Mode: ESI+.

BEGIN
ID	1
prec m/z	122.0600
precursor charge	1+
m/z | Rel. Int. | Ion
44.0131 | 0.056 | CH2NO+
58.0651 | 0.016 | 
61.0106 | 0.013 | 
61.0396 | 0.250 | 
62.0366 | 0.085 | 
62.0429 | 0.125 | 
63.0439 | 0.027 | 
70.0126 | 0.016 | 
79.0178 | 0.039 | C5H3O+
79.0542 | 0.285 | C6H7+
80.0574 | 0.023 | 
81.0699 | 0.030 | 
82.0138 | 0.020 | 
87.0440 | 0.015 | 
95.0491 | 0.156 | C6H7O+
95.0855 | 0.018 | 
96.0443 | 0.012 | 
100.0243 | 0.033 | 
105.0004 | 0.071 | 
105.0334 | 0.310 | C7H5O+ benzoyl
106.0368 | 0.029 | 
122.0600 | 1.000 | precursor
END
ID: [M+H]+ of C7H7NO, probably Benzamide, NC(=O)c1ccccc1. Likely class: Benzene and substituted derivatives. Confidence 0.82. Eluted at 0.5 min. Collision energy 35.
Chance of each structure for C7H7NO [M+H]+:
  Benzamide, NC(=O)c1ccccc1 0.82
  none of these 0.18

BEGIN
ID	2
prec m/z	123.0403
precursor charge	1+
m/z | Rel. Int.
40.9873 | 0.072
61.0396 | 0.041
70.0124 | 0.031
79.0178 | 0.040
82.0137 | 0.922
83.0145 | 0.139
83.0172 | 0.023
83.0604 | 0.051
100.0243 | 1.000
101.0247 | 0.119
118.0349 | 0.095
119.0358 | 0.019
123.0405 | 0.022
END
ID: Reads as magnesium adduct ion (MgC4H7N2O+). Confidence 0.75. Eluted at 0.7 min. Collision energy 35.

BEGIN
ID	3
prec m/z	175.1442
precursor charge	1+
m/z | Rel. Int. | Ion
46.0651 | 0.047 | C2H8N+
60.0556 | 0.100 | 
61.0396 | 0.316 | 
69.0650 | 0.019 | 
70.0288 | 0.026 | 
70.0650 | 0.064 | C4H8N+
84.0807 | 0.885 | C5H10N+
85.0284 | 0.081 | C4H5O2+
85.0841 | 0.052 | 
86.0963 | 0.022 | 
97.0285 | 0.087 | 
114.8931 | 0.031 | 
115.0390 | 0.204 | 
116.0706 | 0.054 | C5H10NO2+
130.0862 | 1.000 | C6H12NO2+
130.1225 | 0.166 | C7H16NO+
131.0840 | 0.021 | 
131.0897 | 0.079 | 
132.0209 | 0.040 | 
134.0187 | 0.036 | 
158.1175 | 0.053 | C8H16NO2+
175.1441 | 0.700 | precursor
END
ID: Ion C8H19N2O2+, likely [M+H]+ of C8H18N2O2; structure open. Likely class: Carboxylic acids and derivatives. Confidence 0.78. The spectrum may be mixed. Eluted at 0.8 min. Collision energy 35.

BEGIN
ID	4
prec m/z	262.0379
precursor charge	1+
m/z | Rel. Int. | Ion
60.0807 | 0.011 | 
85.0284 | 0.048 | C4H5O2+
114.0661 | 0.037 | 
115.0696 | 0.014 | 
119.0491 | 0.019 | 
123.0440 | 0.023 | 
136.0756 | 0.684 | C8H10NO+ tyrosine immonium
137.0788 | 0.053 | 
147.0441 | 0.048 | 
165.0545 | 0.121 | C9H9O3+
182.0803 | 0.031 | 
199.0058 | 0.032 | 
203.0010 | 0.026 | 
216.0324 | 1.000 | C8H10NO4S+
217.0360 | 0.099 | 
218.0919 | 0.010 | 
227.0011 | 0.012 | 
245.0117 | 0.017 | 
262.0379 | 0.041 | precursor
END
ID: [M+H]+ of C9H11NO6S, probably tyrosine O-sulfate, NC(Cc1ccc(OS(=O)(=O)O)cc1)C(=O)O. Likely class: Carboxylic acids and derivatives. Confidence 0.76. Eluted at 1.5 min. Collision energy 35.
Chance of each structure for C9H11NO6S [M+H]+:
  tyrosine O-sulfate, NC(Cc1ccc(OS(=O)(=O)O)cc1)C(=O)O 0.76
  none of these 0.24

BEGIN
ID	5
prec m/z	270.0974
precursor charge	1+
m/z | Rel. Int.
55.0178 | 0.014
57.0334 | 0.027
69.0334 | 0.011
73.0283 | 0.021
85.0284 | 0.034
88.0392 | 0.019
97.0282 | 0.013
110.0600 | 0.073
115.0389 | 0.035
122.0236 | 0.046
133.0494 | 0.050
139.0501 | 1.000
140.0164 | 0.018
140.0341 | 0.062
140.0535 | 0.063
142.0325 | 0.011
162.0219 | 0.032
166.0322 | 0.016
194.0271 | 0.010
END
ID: Fragments with one fitting formula: 140.0341 C6H6NO3+, 139.0501 C6H7N2O2+, 133.0494 C5H9O4+, 110.0600 C6H8NO+. No formula scored well. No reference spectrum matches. Eluted at 1.7 min. Collision energy 35.

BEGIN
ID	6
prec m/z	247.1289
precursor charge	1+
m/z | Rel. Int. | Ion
55.0542 | 0.012 | 
72.0807 | 1.000 | C4H10N+ valine immonium
73.0841 | 0.037 | 
84.0443 | 0.377 | C4H6NO+
85.0477 | 0.015 | 
91.0542 | 0.020 | 
102.0551 | 0.010 | 
112.0757 | 0.016 | 
118.0862 | 0.769 | C5H12NO2+ (piece *NC(C(=O)O)C(C)C)
119.0894 | 0.049 | 
129.0658 | 0.014 | 
130.0498 | 0.238 | C5H8NO3+ (piece *C(=O)CCC(N)C(=O)O)
131.0535 | 0.012 | 
151.0751 | 0.013 | 
156.1016 | 0.038 | 
184.0968 | 0.295 | C9H14NO3+
185.1005 | 0.026 | 
229.1188 | 0.012 | 
230.1023 | 0.185 | C10H16NO5+
231.1060 | 0.020 | 
247.1290 | 0.063 | precursor
END
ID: [M+H]+ of C10H18N2O5, probably gamma-glutamylvaline, CC(C)C(NC(=O)CCC(N)C(=O)O)C(=O)O. Likely class: Carboxylic acids and derivatives. Confidence 0.71. Eluted at 2.1 min. Collision energy 35.
Chance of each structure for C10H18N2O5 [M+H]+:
  gamma-glutamylvaline, CC(C)C(NC(=O)CCC(N)C(=O)O)C(=O)O 0.71
  2-amino-5-[[(1S)-1-carboxybutyl]amino]-5-oxopentanoic acid, CCCC(NC(=O)CCC(N)C(=O)O)C(=O)O 0.04
  none of these 0.25

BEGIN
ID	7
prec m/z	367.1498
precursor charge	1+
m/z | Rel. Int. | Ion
130.0651 | 0.092 | C9H8N+
132.0808 | 0.056 | C9H10N+
144.0807 | 0.287 | C10H10N+
156.0808 | 0.201 | C11H10N+
170.0598 | 0.081 | C11H8NO+
184.0756 | 0.157 | C12H10NO+
188.0706 | 0.312 | C11H10NO2+
202.0863 | 0.300 | C12H12NO2+
212.0708 | 0.100 | 
228.0653 | 0.063 | 
229.0972 | 0.352 | C13H13N2O2+
230.0812 | 1.000 | C13H12NO3+
231.0847 | 0.173 | 
247.1076 | 0.159 | C13H15N2O3+
254.0811 | 0.135 | C15H12NO3+
258.1124 | 0.188 | C15H16NO3+
276.1228 | 0.066 | C15H18NO4+
284.0913 | 0.090 | C16H14NO4+
296.0914 | 0.070 | C17H14NO4+
314.1024 | 0.082 | C17H16NO5+
332.1125 | 0.253 | C17H18NO6+
350.1226 | 0.094 | C17H20NO7+
END
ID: Likely 1-beta-D-Glucopyranosyl-L-tryptophan, NC(Cc1cn(C2OC(CO)C(O)C(O)C2O)c2ccccc12)C(=O)O or a close isomer (C17H22N2O7, [M+H]+). Confidence 0.75. Eluted at 2.4 min. Collision energy 35.
Chance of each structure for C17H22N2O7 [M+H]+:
  Tryptophan 2-C-mannoside, NC(Cc1c(C2OC(CO)C(O)C(O)C2O)[nH]c2ccccc12)C(=O)O 0.30
  O=C(O)C1Cc2c([nH]c3ccccc23)C(C(O)C(O)C(O)C(O)CO)N1 0.12
  1-beta-D-Glucopyranosyl-L-tryptophan, NC(Cc1cn(C2OC(CO)C(O)C(O)C2O)c2ccccc12)C(=O)O 0.10
  none of these 0.48

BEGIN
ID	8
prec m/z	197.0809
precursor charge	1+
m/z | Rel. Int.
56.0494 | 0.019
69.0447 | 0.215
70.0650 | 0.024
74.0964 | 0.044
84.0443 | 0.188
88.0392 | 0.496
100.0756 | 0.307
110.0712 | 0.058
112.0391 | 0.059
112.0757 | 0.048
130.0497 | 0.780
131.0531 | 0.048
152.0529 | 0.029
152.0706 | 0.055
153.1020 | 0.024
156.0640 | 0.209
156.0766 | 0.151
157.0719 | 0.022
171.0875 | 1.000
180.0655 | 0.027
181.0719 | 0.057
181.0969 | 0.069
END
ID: Fragments with one fitting formula: 156.0766 C6H10N3O2+, 152.0706 C8H10NO2+, 130.0497 C5H8NO3+, 88.0392 C3H6NO2+, 69.0447 C3H5N2+. No formula scored well. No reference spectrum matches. The spectrum may be mixed. Eluted at 2.6 min. Collision energy 35.

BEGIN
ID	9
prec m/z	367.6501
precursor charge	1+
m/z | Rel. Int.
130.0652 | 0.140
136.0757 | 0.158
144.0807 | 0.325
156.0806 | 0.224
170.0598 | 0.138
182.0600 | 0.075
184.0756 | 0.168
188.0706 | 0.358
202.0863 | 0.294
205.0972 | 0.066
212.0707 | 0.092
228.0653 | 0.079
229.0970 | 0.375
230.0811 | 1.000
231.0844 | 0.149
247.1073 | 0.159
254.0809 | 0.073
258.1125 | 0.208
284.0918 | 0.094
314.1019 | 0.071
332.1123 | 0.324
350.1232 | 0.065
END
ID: Fragments with one fitting formula: 156.0806 C11H10N+, 144.0807 C10H10N+, 136.0757 C8H10NO+, 130.0652 C9H8N+. Possible markers: 136.0757 (tyrosine immonium). No formula scored well. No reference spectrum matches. Eluted at 2.7 min. Collision energy 35.

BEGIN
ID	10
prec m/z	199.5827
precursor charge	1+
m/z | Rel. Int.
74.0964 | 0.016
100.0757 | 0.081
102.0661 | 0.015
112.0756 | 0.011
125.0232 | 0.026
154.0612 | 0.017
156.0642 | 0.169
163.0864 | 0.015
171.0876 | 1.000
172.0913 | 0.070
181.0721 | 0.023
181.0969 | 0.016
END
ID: No formula scored well. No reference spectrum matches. Eluted at 2.7 min. Collision energy 35.

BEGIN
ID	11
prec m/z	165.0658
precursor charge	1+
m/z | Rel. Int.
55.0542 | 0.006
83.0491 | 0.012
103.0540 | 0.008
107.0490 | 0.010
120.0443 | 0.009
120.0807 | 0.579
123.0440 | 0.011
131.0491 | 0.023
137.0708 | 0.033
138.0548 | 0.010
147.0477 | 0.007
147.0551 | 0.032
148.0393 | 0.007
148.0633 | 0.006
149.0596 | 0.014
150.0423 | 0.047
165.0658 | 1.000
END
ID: Ion C8H9N2O2+, likely [M+H]+ of C8H8N2O2; structure open. Eluted at 2.7 min. Collision energy 35.

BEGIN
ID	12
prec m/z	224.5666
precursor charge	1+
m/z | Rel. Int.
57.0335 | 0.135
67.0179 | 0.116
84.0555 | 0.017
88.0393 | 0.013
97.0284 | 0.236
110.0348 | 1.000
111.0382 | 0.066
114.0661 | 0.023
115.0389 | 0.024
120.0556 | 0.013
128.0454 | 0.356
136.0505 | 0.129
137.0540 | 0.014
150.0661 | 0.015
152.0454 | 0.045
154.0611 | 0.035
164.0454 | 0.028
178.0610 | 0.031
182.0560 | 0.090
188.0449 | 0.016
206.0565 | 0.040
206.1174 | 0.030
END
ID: No formula scored well. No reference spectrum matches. Eluted at 2.7 min. Collision energy 35.

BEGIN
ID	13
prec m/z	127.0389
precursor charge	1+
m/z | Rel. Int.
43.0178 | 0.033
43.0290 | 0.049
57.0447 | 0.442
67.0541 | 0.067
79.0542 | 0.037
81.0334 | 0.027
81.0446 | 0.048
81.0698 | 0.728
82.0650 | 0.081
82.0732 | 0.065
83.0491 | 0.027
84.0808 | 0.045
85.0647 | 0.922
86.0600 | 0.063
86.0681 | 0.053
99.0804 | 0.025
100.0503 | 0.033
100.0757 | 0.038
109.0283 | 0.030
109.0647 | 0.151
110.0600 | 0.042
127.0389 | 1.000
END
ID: Best ion formula, uncertain: C6H7O3+. Much of the strong signal is not assigned to this ion. Eluted at 2.9 min. Collision energy 35.

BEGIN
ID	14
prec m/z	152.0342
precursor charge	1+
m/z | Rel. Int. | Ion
65.0055 | 0.035 | 
71.0127 | 0.015 | 
71.0491 | 0.016 | 
79.0543 | 0.014 | 
89.0233 | 0.062 | 
93.0334 | 0.034 | 
95.0127 | 1.000 | C5H3O2+
96.0161 | 0.036 | 
99.0439 | 0.014 | 
107.0161 | 0.077 | 
107.0490 | 0.023 | 
110.0600 | 0.325 | 
111.0632 | 0.011 | 
124.0392 | 0.475 | C6H6NO2+
124.0757 | 0.026 | 
125.0428 | 0.028 | 
125.0596 | 0.036 | 
125.0708 | 0.015 | 
134.0599 | 0.032 | 
135.0436 | 0.014 | 
136.0393 | 0.071 | 
152.0341 | 0.031 | precursor
END
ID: [M+H-H2O]+ of C7H7NO4; best candidate, uncertain: N-(2-furoyl)glycine, O=C(O)CNC(=O)c1ccco1. Confidence 0.53. Eluted at 3.0 min. Collision energy 35.
Chance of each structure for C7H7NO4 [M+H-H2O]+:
  N-(2-furoyl)glycine, O=C(O)CNC(=O)c1ccco1 0.53
  none of these 0.47

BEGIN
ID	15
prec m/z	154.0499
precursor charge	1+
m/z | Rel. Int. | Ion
95.0491 | 0.005 | C6H7O+
108.0445 | 0.006 | C6H6NO+
109.0651 | 0.007 | 
110.0601 | 0.006 | C6H8NO+
126.0548 | 0.007 | C6H8NO2+
127.0752 | 0.016 | 
136.0392 | 0.008 | C7H6NO2+
154.0498 | 1.000 | precursor
END
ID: Ion C7H8NO3+, likely [M+H]+ of C7H7NO3; structure open. Confidence 0.94. Eluted at 3.0 min. Collision energy 35.
Chance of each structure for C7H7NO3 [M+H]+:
  5-Aminosalicylic acid, Nc1ccc(O)c(C(=O)O)c1 0.37
  Iso-maleimycin, O=C1NC(=O)C2=C1CC(O)C2 0.07
  3-amino-4-hydroxybenzoic acid, Nc1cc(C(=O)O)ccc1O 0.03
  none of these 0.53

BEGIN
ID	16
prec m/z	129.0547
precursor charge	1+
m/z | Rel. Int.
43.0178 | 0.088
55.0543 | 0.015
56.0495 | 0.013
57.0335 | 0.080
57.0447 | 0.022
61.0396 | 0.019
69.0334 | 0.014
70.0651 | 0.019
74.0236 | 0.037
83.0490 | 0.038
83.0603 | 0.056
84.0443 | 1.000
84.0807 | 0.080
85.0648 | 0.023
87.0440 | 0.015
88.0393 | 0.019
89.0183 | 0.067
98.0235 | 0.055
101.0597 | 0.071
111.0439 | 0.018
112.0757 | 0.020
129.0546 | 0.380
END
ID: Ion C6H9O3+, likely [M+H]+ of C6H8O3; structure open. Much of the strong signal is not assigned to this ion. Eluted at 3.5 min. Collision energy 35.

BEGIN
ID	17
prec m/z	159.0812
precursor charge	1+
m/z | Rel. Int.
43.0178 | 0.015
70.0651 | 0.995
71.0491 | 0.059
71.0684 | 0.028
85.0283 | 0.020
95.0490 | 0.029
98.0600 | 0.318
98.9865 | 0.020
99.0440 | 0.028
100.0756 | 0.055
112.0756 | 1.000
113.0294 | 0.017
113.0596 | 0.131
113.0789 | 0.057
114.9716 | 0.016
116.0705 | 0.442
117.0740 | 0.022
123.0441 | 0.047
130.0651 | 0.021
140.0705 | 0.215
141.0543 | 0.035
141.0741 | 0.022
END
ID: No formula scored well. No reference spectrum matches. Eluted at 3.5 min. Collision energy 35.

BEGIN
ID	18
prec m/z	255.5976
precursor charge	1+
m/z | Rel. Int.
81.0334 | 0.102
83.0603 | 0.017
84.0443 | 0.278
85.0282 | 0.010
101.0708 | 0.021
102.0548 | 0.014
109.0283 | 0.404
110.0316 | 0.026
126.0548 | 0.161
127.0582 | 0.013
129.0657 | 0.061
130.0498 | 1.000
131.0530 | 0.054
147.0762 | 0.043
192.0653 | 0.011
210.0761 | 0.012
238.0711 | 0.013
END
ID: No formula scored well. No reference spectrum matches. Eluted at 3.6 min. Collision energy 35.

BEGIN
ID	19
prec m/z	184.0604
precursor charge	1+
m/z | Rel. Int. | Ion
72.0443 | 0.053 | C3H6NO+
96.0444 | 0.060 | C5H6NO+
97.0283 | 0.037 | 
98.0601 | 0.012 | 
124.0392 | 0.013 | 
125.0232 | 1.000 | C6H5O3+
125.1074 | 0.027 | 
126.0265 | 0.073 | 
126.0913 | 0.142 | 
142.0321 | 0.027 | 
143.1177 | 0.028 | 
166.0498 | 0.170 | C8H8NO3+
166.0863 | 0.030 | 
167.0533 | 0.014 | 
170.0797 | 0.015 | 
184.0603 | 0.476 | precursor
END
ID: [M+H]+ of C8H9NO4; best candidate, uncertain: 5-(acetamidomethyl)furan-2-carboxylic acid, CC(=O)NCc1ccc(C(=O)O)o1. Likely class: Furans. Confidence 0.53. Eluted at 3.6 min. Collision energy 35.
Chance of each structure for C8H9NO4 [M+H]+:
  5-(acetamidomethyl)furan-2-carboxylic acid, CC(=O)NCc1ccc(C(=O)O)o1 0.53
  none of these 0.47

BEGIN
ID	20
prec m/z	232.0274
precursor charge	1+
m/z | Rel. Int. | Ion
60.0807 | 0.100 | 
71.0492 | 0.013 | 
85.0284 | 1.000 | C4H5O2+
86.0317 | 0.037 | 
110.0599 | 0.040 | C6H8NO+
144.1016 | 0.026 | 
152.0706 | 0.482 | C8H10NO2+ (piece *Oc1ccc(NC(C)=O)cc1)
153.0740 | 0.049 | 
173.0807 | 0.232 | 
174.0842 | 0.025 | 
232.0275 | 0.046 | precursor
END
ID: [M+H]+ of C8H9NO5S, probably Paracetamol sulfate, CC(=O)Nc1ccc(OS(=O)(=O)O)cc1. Likely class: Organic sulfuric acids and derivatives. Confidence 0.78. The spectrum may be mixed. Eluted at 3.7 min. Collision energy 35.
Chance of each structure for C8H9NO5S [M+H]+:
  Paracetamol sulfate, CC(=O)Nc1ccc(OS(=O)(=O)O)cc1 0.78
  none of these 0.22

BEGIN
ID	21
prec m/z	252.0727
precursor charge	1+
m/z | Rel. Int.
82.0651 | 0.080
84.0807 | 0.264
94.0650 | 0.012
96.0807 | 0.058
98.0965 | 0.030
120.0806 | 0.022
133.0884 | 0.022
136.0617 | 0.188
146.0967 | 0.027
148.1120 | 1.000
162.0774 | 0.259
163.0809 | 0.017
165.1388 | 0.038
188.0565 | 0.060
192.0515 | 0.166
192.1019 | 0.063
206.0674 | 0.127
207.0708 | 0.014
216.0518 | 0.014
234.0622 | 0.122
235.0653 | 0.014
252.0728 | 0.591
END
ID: Best ion formula, uncertain: C9H10N5O4+. Eluted at 4.2 min. Collision energy 35.

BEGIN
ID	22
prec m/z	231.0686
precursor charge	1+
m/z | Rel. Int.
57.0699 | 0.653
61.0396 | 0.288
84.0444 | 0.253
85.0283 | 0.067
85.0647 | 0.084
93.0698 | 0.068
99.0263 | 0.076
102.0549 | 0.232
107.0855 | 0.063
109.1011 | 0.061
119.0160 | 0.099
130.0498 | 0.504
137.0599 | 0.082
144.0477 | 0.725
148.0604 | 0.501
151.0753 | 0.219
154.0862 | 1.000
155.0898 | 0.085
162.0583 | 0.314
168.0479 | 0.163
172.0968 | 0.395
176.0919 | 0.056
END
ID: Fragments with one fitting formula: 154.0862 C8H12NO2+, 151.0753 C9H11O2+, 137.0599 C8H9O2+, 109.1011 C8H13+, 107.0855 C8H11+, 93.0698 C7H9+, 85.0647 C5H9O+, 85.0283 C4H5O2+, 57.0699 C4H9+. No formula scored well. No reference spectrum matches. The spectrum may be mixed. Eluted at 4.8 min. Collision energy 35.

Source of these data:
Acquired on: Thermo Orbitrap Exploris 480
Study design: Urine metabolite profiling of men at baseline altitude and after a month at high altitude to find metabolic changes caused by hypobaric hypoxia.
Run type: pooled QC
Sample metadata: chromatography: Reversed phase; ACQUITY UPLC HSS C18 (100 x 2.1mm,1.8um); material: Urine
Study: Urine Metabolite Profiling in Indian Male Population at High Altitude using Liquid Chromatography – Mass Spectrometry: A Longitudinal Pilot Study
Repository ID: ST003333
